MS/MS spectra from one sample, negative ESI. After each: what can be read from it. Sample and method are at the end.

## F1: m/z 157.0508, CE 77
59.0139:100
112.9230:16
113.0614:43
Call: Likely formula C7H10O4 ([M-H]-, ion C7H9O4-). (p = 0.85) The spectrum may be mixed. Observed at 3.0 min.
Annotated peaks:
- 113.0614: C6H9O2- (CO2 lost)
- 59.0139: C2H3O2- (C5H6O2 lost)
Structure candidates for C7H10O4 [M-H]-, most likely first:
- 0.06 hept-2-enedioic acid, O=C(O)C=CCCCC(=O)O
- 0.04 2-ethylidenepentanedioic acid, CC=C(CCC(=O)O)C(=O)O
- 0.90 none of these

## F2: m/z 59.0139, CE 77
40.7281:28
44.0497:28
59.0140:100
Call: Composition C2H3O2-; not identified further. Possibly formed in the source. Observed at 6.0 min.

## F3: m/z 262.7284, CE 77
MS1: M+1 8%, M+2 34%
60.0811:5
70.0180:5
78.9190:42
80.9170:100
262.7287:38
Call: Reads as inorganic or metal-containing ion. (p = 0.65). Observed at 6.2 min.

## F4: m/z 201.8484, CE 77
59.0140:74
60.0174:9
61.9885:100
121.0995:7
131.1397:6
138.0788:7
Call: Not annotated. The spectrum may be mixed. Observed at 6.4 min.

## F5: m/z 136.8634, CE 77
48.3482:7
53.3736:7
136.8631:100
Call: Reads as inorganic or metal-containing ion. A better scan would help confirm this. (p = 0.71) The spectrum may be mixed. Observed at 6.7 min.

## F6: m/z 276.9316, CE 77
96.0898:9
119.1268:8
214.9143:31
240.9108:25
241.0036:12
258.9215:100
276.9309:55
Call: Neutral losses: H2O to 258.9215. The spectrum may be mixed. Observed at 7.5 min.

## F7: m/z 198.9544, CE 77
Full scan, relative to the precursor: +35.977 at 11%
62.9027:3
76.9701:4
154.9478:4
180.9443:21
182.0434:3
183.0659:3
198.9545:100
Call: Reads as inorganic or metal-containing ion. (p = 0.80). Observed at 7.5 min.

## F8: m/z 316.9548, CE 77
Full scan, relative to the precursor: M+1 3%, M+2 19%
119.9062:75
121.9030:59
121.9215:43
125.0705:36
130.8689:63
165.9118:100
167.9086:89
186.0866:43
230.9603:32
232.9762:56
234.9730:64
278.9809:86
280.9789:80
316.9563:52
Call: Reads as inorganic or metal-containing ion. (p = 0.80). Observed at 7.5 min.

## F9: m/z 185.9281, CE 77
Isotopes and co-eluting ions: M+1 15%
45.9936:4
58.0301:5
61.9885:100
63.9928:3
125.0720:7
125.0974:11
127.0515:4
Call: Not annotated. Observed at 8.0 min.

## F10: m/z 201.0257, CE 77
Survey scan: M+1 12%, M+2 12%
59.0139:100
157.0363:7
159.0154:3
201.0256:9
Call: Tentative formulas, best first: C5H13O4S2-, score 0.10. Observed at 8.1 min.

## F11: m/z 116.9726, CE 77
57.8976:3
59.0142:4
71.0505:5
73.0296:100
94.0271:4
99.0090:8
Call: No confident match or formula. The spectrum may be mixed. Observed at 8.2 min.

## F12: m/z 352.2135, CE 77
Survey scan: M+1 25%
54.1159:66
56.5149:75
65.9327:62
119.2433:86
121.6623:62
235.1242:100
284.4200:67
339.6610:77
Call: Tentative composition C19H30NO5-. A better scan would help confirm this. Much of the strong signal is not assigned to this ion. Observed at 8.3 min.

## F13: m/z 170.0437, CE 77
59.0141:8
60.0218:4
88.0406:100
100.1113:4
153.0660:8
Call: Not annotated. Observed at 9.0 min.

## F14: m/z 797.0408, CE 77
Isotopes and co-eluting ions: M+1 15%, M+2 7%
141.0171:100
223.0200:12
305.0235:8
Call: Likely salt cluster ion: C20H30O20Na9-. (p = 0.82). Observed at 9.1 min.

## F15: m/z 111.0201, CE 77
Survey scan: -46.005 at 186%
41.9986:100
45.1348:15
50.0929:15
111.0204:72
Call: Composition C4H3N2O2-; not identified further. A better scan would help confirm this. (p = 0.98). Observed at 9.7 min.
Annotated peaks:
- 111.0204: C4H3N2O2- precursor
- 41.9986: CNO- (C3H3NO lost)

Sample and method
Organism: Escherichia coli
MS platform: Thermo Orbitrap Exploris 240
Strain: clinical isolate
Time: 0 h
Dose: 4x MIC
Material: bacterial cell pellet
Study: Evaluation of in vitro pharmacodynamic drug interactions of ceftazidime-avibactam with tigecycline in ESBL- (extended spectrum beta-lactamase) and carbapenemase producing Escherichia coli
